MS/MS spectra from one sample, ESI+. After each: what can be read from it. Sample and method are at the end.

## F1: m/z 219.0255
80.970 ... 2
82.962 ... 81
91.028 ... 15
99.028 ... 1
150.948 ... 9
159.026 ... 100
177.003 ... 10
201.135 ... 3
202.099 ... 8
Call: Reads as inorganic or metal-containing ion. A better scan would help confirm this. RT 1.8 min.

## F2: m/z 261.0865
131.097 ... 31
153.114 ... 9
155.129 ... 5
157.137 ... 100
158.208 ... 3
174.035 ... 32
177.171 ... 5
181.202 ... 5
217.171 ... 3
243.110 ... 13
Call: The ion is C8H18N2NaO4S+. A better scan would help confirm this. Much of the strong signal is not assigned to this ion. RT 1.8 min.

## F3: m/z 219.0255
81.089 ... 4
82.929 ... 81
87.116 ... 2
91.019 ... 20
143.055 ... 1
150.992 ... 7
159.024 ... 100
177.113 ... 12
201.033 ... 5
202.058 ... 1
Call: Reads as inorganic or metal-containing ion. A better scan would help confirm this. RT 1.8 min.

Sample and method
Mass spectrometer: LTQ Orbitrap Velos (Thermo Scientific)
Preparation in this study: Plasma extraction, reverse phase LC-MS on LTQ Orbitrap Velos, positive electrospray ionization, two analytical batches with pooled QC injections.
Run type: pooled QC
Data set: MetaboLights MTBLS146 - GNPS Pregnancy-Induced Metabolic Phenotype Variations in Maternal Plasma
